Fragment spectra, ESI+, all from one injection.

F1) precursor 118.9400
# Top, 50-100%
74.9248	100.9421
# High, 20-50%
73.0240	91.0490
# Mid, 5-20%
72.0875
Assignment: Reads as inorganic or metal-containing ion. This scan alone may not settle the call. Confidence 0.78. It comes off at 6.1 min.

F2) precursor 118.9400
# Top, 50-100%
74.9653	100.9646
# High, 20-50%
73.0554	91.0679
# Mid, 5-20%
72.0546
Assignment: Reads as inorganic or metal-containing ion. Confidence 0.80. It comes off at 6.0 min.

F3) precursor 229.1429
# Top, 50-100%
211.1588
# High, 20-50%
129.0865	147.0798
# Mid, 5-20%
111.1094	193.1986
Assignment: Ion formula probably C12H21O4+. This scan alone may not settle the call. Much of the strong signal is not assigned to this ion. It comes off at 6.0 min.

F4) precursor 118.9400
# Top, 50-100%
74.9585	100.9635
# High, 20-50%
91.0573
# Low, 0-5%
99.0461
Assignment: Reads as inorganic or metal-containing ion. Confidence 0.80. It comes off at 6.1 min.

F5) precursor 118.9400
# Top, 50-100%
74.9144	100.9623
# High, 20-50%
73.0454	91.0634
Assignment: Reads as inorganic or metal-containing ion. This scan alone may not settle the call. Confidence 0.78. It comes off at 6.1 min.

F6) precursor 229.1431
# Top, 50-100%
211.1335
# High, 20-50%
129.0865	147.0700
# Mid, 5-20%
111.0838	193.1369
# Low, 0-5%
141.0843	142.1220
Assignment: Ion formula probably C12H21O4+. This scan alone may not settle the call. Confidence 0.88. It comes off at 6.1 min.
Peak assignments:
  211.1335 C12H19O3+

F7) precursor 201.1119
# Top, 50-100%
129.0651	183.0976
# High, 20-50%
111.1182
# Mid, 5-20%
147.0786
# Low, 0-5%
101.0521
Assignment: Ion formula probably C10H17O4+. This scan alone may not settle the call. It comes off at 6.1 min.

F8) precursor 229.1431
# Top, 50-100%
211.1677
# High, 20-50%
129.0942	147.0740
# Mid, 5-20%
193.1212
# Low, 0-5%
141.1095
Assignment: Ion formula probably C12H21O4+. This scan alone may not settle the call. Much of the strong signal is not assigned to this ion. It comes off at 6.1 min.

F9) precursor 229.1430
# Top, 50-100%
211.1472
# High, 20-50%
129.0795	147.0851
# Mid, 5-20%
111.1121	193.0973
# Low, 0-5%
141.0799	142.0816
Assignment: Ion formula C12H21O4+; adduct and structure open. This scan alone may not settle the call. Much of the strong signal is not assigned to this ion. It comes off at 6.0 min.

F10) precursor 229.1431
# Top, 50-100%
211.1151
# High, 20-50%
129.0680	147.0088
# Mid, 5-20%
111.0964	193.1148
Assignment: Ion formula probably C12H21O4+. This scan alone may not settle the call. Much of the strong signal is not assigned to this ion. It comes off at 6.1 min.

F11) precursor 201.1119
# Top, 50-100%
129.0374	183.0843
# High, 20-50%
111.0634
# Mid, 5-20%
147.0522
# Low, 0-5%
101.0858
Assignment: Ion formula probably C10H17O4+. This scan alone may not settle the call. Much of the strong signal is not assigned to this ion. It comes off at 6.1 min.

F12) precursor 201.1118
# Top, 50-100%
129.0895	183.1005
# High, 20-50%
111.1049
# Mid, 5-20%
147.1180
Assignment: Ion formula probably C10H17O4+. This scan alone may not settle the call. Confidence 0.75. It comes off at 6.1 min.
Peak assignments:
  129.0895 C7H13O2+
  183.1005 C10H15O3+

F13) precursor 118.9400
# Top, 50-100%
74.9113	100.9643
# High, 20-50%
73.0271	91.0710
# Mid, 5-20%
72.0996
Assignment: Reads as inorganic or metal-containing ion. This scan alone may not settle the call. Confidence 0.78. It comes off at 6.0 min.

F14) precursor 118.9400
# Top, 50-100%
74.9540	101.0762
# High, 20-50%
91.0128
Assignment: Reads as inorganic or metal-containing ion. This scan alone may not settle the call. Confidence 0.77. It comes off at 6.1 min.

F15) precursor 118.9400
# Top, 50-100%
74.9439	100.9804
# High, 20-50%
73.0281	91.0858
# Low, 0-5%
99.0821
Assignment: Reads as inorganic or metal-containing ion. This scan alone may not settle the call. Confidence 0.78. It comes off at 6.1 min.

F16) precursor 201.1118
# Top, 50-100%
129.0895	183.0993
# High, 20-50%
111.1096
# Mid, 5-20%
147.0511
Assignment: Ion formula probably C10H17O4+. This scan alone may not settle the call. It comes off at 6.1 min.

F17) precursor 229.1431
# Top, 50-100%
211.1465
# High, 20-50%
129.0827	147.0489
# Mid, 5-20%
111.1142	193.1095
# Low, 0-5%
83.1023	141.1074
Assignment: Ion formula probably C12H21O4+. This scan alone may not settle the call. Much of the strong signal is not assigned to this ion. It comes off at 6.1 min.

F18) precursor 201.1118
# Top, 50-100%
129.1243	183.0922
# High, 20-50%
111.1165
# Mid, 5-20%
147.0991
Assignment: Ion formula probably C10H17O4+. This scan alone may not settle the call. Much of the strong signal is not assigned to this ion. It comes off at 6.0 min.

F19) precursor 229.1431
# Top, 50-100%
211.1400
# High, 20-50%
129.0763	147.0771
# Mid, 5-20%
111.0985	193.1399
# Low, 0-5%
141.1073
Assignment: Ion formula probably C12H21O4+. This scan alone may not settle the call. Much of the strong signal is not assigned to this ion. It comes off at 6.0 min.

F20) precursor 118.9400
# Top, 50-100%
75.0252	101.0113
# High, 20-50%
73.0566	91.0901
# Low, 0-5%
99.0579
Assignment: Reads as inorganic or metal-containing ion. This scan alone may not settle the call. Confidence 0.78. It comes off at 6.0 min.

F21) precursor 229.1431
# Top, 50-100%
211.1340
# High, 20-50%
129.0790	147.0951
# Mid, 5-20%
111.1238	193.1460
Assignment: Ion formula probably C12H21O4+. This scan alone may not settle the call. Confidence 0.85. It comes off at 6.1 min.
Peak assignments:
  211.1340 C12H19O3+

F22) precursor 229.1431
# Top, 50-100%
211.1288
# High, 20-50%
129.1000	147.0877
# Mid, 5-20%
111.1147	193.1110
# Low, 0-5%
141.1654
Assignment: Ion formula probably C12H21O4+. This scan alone may not settle the call. It comes off at 6.2 min.

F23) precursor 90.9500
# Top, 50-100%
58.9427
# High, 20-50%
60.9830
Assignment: Reads as inorganic or metal-containing ion. Confidence 0.65. It comes off at 6.0 min.

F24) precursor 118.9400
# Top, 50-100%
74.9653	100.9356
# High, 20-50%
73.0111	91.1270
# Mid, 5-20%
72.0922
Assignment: Reads as inorganic or metal-containing ion. This scan alone may not settle the call. Confidence 0.78. It comes off at 6.0 min.

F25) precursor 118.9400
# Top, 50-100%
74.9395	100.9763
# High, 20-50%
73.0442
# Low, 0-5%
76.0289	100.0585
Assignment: Reads as inorganic or metal-containing ion. This scan alone may not settle the call. Confidence 0.78. It comes off at 6.1 min.

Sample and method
Acquired on: LTQ Orbitrap Velos (Thermo Scientific)
Preparation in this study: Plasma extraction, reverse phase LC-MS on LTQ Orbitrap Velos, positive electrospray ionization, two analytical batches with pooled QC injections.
Run type: pooled QC
Project: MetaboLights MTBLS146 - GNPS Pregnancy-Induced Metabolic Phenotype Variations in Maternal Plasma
Tags: Homo sapiens
